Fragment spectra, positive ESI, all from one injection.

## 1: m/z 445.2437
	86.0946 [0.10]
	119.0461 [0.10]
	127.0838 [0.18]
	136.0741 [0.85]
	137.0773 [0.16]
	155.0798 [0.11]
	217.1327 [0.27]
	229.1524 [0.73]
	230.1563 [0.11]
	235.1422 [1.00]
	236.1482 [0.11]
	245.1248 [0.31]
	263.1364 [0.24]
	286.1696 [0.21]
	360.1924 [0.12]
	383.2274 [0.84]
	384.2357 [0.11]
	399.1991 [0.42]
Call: Precursor loses C2H6O to 399.1991. No formula scored well. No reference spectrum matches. Retention time: 2.8 min.

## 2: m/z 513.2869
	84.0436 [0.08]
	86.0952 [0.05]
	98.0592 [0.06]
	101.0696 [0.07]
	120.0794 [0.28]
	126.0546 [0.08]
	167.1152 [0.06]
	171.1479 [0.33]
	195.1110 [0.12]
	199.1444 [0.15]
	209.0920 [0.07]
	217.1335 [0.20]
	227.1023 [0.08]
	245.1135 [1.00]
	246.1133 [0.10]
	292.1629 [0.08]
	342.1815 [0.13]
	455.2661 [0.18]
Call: Fragments with one fitting formula: 101.0696 C4H9N2O+, 84.0436 C4H6NO+. No formula scored well. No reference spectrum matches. Retention time: 2.7 min.

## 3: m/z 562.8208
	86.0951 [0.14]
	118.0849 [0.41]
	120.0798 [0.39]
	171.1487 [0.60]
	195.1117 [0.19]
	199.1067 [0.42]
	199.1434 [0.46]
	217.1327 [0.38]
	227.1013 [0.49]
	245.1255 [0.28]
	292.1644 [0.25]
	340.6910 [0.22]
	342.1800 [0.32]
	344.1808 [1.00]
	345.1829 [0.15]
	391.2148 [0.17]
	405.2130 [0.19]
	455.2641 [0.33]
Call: Fragments with one fitting formula: 118.0849 C5H12NO2+, 86.0951 C5H12N+. No formula scored well. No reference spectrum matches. Retention time: 2.8 min.

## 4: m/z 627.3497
	86.0955 [0.06] "C5H12N+"
	120.0791 [0.08]
	127.0846 [0.15]
	155.0806 [0.41] "C7H11N2O2+"
	156.0808 [0.04] "C11H10N+"
	183.1482 [0.04] "C10H19N2O+"
	217.1324 [0.15] "C13H17N2O+"
	229.1537 [0.58] "C11H21N2O3+"
	230.1590 [0.10]
	245.1283 [0.09] "C14H17N2O2+"
	252.1326 [0.03]
	286.1738 [0.18]
	337.2245 [0.03]
	383.2281 [0.90] "C18H31N4O5+"
	384.2299 [0.16]
	399.2002 [0.06]
	530.2955 [0.05] "C27H40N5O6+ (C5H7NO lost)"
	627.3507 [1.00] "C32H47N6O7+ (precursor)"
Call: [M+H]+ of C32H46N6O7; probably Isoleucine, L-prolyl-phenylalanyl-prolylglycyl-prolyl-, CCC(C)C(NC(=O)C1CCCN1C(=O)CNC(=O)C1CCCN1C(=O)C(Cc1ccccc1)NC(=O)C1CCCN1)C(=O)O or a near isomer. Likely class: Polypeptides. Confidence 0.71. Retention time: 2.7 min.
Structure candidates for C32H46N6O7 [M+H]+, most likely first: Isoleucine, L-prolyl-phenylalanyl-prolylglycyl-prolyl-, CCC(C)C(NC(=O)C1CCCN1C(=O)CNC(=O)C1CCCN1C(=O)C(Cc1ccccc1)NC(=O)C1CCCN1)C(=O)O: 0.71; CC(C)CC(NC(=O)C1CCCN1C(=O)CNC(=O)C1CCCN1C(=O)C(Cc1ccccc1)NC(=O)C1CCCN1)C(=O)O (in silico): 0.03; not listed: 0.26

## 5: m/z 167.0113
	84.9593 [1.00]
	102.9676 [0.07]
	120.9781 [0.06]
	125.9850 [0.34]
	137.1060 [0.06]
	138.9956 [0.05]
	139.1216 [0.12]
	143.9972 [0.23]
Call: Probably not a sample metabolite as such: calcium adduct ion, CaC5H7N2O2+. This scan alone may not settle the call. Confidence 0.74. Retention time: 4.0 min.

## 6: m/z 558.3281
	263.1382 [0.20] "C14H19N2O3+"
	264.1420 [0.03]
	360.1911 [1.00] "C19H26N3O4+"
	361.1945 [0.18]
Call: [M+H]+ of C29H43N5O6; probably CC(C)C(N)C(=O)NC(C(=O)N1CCCC1C(=O)N1CCCC1C(=O)NC(Cc1ccccc1)C(=O)O)C(C)C or a near isomer. Likely class: Polypeptides. Confidence 0.78. Retention time: 2.7 min.
Structure candidates for C29H43N5O6 [M+H]+, most likely first: CC(C)C(N)C(=O)NC(C(=O)N1CCCC1C(=O)N1CCCC1C(=O)NC(Cc1ccccc1)C(=O)O)C(C)C: 0.78; not listed: 0.22

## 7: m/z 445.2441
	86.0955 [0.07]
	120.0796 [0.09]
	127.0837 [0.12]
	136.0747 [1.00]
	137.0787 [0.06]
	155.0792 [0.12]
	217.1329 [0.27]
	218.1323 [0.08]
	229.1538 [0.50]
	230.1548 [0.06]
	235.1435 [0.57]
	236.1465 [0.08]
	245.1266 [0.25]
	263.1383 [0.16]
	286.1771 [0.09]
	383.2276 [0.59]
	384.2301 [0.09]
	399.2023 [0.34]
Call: Precursor loses C2H6O to 399.2023. Fragments with one fitting formula: 86.0955 C5H12N+. No formula scored well. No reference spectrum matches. Retention time: 2.8 min.

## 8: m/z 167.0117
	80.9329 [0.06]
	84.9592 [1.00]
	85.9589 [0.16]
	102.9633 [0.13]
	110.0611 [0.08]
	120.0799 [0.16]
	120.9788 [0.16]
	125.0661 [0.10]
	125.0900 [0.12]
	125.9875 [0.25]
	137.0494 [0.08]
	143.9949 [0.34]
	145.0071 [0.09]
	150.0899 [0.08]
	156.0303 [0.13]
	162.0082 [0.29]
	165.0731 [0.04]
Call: Likely inorganic or metal-containing ion. Confidence 0.80. Retention time: 3.9 min.

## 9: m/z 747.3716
	86.0952 [0.14] "C5H12N+"
	116.0697 [0.35] "C5H10NO2+"
	233.1287 [0.68] "C13H17N2O2+"
	261.1234 [0.47] "C14H17N2O3+"
	279.1294 [0.34] "C9H19N4O6+"
	344.1847 [0.21]
	360.1899 [0.16] "C19H26N3O4+"
	376.1855 [1.00] "C19H26N3O5+"
	376.2300 [0.11] "C18H34NO7+"
	377.1988 [0.12]
	378.2045 [0.13] "C24H28NO3+"
	469.2438 [0.26]
	470.2540 [0.14]
	604.3089 [0.34] "C33H42N5O6+"
	605.3140 [0.16]
	632.2972 [0.27] "C35H42N3O8+"
	633.2986 [0.11]
	633.3223 [0.14]
Call: C39H51N6O9+; most likely C39H50N6O9 as [M+H]+. No structure assigned. Likely class: Polypeptides. This scan alone may not settle the call. Confidence 0.92. Retention time: 2.9 min.
Structure candidates for C39H50N6O9 [M+H]+, most likely first: CC(C)CC(NC(=O)C(Cc1ccccc1)NC(=O)C1CCC(=O)N1)C(=O)N1CCCC1C(=O)NC(Cc1ccc(O)cc1)C(=O)N1CCCC1C(=O)O (in silico): 0.16; not listed: 0.84

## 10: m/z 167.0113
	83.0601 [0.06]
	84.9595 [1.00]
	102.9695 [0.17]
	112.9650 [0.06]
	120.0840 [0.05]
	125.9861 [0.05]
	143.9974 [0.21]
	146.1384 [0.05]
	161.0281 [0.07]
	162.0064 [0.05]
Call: Likely inorganic or metal-containing ion. Confidence 0.80. Retention time: 3.3 min.

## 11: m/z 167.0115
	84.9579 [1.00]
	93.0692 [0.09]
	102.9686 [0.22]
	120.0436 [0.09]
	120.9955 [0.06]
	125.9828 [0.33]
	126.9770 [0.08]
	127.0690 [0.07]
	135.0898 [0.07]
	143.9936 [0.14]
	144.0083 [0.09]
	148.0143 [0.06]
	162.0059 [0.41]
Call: Likely inorganic or metal-containing ion. Confidence 0.80. Retention time: 3.3 min.

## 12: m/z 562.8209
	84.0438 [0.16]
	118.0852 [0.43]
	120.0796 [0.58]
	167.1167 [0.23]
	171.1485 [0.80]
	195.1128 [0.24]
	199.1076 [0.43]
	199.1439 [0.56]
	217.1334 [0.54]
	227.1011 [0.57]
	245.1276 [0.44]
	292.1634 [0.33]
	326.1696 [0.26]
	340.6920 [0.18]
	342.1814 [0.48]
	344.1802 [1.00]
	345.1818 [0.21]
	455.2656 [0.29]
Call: Fragments with one fitting formula: 118.0852 C5H12NO2+, 84.0438 C4H6NO+. Commonly read as 84.0438 (glutamate or glutamine fragment), though other structures fit. No formula scored well. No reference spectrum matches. Retention time: 2.8 min.

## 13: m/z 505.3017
	86.0951 [0.05] "C5H12N+"
	136.0740 [0.12] "C6H8N4+•"
	229.1538 [1.00] "C11H21N2O3+"
	230.1566 [0.12]
	249.1583 [0.11] "C14H21N2O2+"
	277.1548 [0.04] "C15H21N2O3+"
Call: [M+H]+ of C26H40N4O6; a weak lead is CCC(C)C(NC(=O)C1CCCN1C(=O)C(NC(=O)C(N)Cc1ccc(O)cc1)C(C)CC)C(=O)O or something close to it. Likely class: Polypeptides. Confidence 0.53. Retention time: 2.6 min.
Structure candidates for C26H40N4O6 [M+H]+, most likely first: CCC(C)C(NC(=O)C1CCCN1C(=O)C(NC(=O)C(N)Cc1ccc(O)cc1)C(C)CC)C(=O)O: 0.38; CCC(C)C(NC(=O)C1CCCN1C(=O)C(CC(C)C)NC(=O)C(N)Cc1ccc(O)cc1)C(=O)O (in silico): 0.03; CCC(C)C(NC(=O)C(N)Cc1ccc(O)cc1)C(=O)N1CCCC1C(=O)NC(CC(C)C)C(=O)O (in silico): 0.03; not listed: 0.56

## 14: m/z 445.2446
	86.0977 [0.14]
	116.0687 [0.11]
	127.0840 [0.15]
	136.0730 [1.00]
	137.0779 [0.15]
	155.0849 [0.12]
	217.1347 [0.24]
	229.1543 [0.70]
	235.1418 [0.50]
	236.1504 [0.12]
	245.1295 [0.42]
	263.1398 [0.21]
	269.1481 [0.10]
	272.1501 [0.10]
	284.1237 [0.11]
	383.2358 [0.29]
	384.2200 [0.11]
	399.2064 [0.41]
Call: Fragments with one fitting formula: 155.0849 C12H11+. No formula scored well. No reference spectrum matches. Retention time: 2.8 min.

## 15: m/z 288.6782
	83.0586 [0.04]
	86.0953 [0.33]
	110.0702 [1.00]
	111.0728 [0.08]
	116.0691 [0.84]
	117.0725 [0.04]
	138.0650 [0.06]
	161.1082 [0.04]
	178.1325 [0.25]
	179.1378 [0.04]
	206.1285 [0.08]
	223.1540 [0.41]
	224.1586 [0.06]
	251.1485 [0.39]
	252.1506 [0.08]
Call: Fragments with one fitting formula: 86.0953 C5H12N+. Commonly read as 86.0953 (leucine or isoleucine immonium), though other structures fit. No formula scored well. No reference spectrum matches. Retention time: 2.5 min.

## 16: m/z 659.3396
	120.0805 [0.10] "C8H10N+"
	143.1177 [0.05] "C7H15N2O+"
	171.1125 [0.07] "C8H15N2O2+"
	217.1331 [0.26] "C13H17N2O+"
	218.1348 [0.03]
	244.1274 [0.03]
	245.1128 [1.00]
	246.1155 [0.07]
	268.1650 [0.08] "C13H22N3O3+"
	269.1036 [0.03]
	341.1782 [0.05]
	387.2348 [0.07]
	392.1793 [0.03]
	415.2326 [0.18]
	489.2348 [0.57]
	490.2361 [0.12]
	657.3220 [0.09]
	659.3398 [0.26] "C32H47N6O9+ (precursor)"
Call: [M+H]+ of C32H46N6O9; probably CC(NC(=O)C(N)C(C)C)C(=O)N1CCCC1C(=O)NC(Cc1ccccc1)C(=O)N1CCCC1C(=O)NC(CCC(=O)O)C(=O)O or a near isomer. Likely class: Carboxylic acids and derivatives. Confidence 0.78. Retention time: 2.5 min.
Structure candidates for C32H46N6O9 [M+H]+, most likely first: CC(NC(=O)C(N)C(C)C)C(=O)N1CCCC1C(=O)NC(Cc1ccccc1)C(=O)N1CCCC1C(=O)NC(CCC(=O)O)C(=O)O: 0.78; not listed: 0.22

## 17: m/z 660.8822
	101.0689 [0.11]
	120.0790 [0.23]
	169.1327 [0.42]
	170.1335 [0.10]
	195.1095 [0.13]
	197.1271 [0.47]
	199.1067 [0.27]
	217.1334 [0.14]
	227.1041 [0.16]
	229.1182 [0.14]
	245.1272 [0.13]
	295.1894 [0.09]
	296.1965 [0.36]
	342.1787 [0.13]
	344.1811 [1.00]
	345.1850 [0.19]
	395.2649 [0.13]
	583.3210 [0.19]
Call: No formula scored well. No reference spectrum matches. Retention time: 2.9 min.

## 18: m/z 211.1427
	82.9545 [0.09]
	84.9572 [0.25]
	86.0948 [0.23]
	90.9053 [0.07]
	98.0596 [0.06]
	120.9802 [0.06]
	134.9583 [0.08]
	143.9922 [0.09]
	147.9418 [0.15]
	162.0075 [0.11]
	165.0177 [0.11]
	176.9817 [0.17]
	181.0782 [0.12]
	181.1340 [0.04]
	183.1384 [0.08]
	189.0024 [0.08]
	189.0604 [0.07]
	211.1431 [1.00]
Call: Composition C11H19N2O2+; not identified further. This scan alone may not settle the call. Some main peaks are unassigned, so the spectrum may be mixed. Retention time: 3.1 min.

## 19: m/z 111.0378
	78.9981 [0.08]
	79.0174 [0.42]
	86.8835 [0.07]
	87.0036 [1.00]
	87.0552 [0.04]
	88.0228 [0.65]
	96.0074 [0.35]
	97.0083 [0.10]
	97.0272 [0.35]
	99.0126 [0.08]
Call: No formula scored well. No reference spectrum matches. Retention time: 3.7 min.

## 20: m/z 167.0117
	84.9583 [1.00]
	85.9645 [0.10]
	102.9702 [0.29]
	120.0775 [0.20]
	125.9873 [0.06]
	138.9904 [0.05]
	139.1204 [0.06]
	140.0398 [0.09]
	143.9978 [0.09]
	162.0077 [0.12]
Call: Probably not a sample metabolite as such: calcium adduct ion, CaC5H7N2O2+. Confidence 0.86. Retention time: 3.2 min.

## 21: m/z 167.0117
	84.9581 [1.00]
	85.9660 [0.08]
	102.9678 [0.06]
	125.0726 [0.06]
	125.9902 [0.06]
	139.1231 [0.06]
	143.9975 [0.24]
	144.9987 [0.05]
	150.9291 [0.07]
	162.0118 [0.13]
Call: Probably not a sample metabolite as such: calcium adduct ion, CaC5H7N2O2+. Confidence 0.89. Retention time: 3.4 min.

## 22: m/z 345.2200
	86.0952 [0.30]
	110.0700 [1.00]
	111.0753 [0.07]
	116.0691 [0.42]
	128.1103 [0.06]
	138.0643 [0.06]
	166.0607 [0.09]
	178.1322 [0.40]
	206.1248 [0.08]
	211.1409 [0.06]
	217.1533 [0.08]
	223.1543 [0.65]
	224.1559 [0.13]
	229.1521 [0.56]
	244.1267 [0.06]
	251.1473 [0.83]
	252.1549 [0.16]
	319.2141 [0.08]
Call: Probably not a sample metabolite as such: magnesium adduct ion, MgC13H34N2O5Na+. Confidence 0.51. Retention time: 2.7 min.

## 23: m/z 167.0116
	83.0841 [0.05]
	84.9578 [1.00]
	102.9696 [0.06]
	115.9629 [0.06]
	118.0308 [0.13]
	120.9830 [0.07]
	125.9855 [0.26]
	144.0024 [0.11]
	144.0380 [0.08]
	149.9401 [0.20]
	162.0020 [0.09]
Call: Likely inorganic or metal-containing ion. Confidence 0.80. Retention time: 3.9 min.

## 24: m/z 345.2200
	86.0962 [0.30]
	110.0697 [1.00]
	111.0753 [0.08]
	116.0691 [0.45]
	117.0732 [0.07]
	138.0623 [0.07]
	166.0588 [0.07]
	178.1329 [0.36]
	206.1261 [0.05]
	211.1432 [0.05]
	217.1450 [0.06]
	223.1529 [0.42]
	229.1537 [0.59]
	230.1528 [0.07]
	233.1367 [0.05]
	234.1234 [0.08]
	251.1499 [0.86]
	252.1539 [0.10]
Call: Probably not a sample metabolite as such: magnesium adduct ion, MgC13H34N2O5Na+. Confidence 0.51. Retention time: 2.6 min.

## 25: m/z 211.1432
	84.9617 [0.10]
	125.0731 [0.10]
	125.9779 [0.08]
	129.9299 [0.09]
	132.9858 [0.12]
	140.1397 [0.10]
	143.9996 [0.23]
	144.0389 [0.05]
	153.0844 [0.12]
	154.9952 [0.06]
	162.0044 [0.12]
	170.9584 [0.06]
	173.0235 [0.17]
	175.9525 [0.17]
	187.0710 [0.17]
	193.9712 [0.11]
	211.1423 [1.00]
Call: Best ion formula, uncertain: C11H19N2O2+. This scan alone may not settle the call. Some main peaks are unassigned, so the spectrum may be mixed. Retention time: 4.1 min.

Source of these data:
MS platform: maXis
Study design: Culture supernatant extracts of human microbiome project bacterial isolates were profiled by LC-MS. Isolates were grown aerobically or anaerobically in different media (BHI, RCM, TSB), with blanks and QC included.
Run type: blank
Method: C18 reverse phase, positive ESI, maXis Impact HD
Title: HMP cultures full set
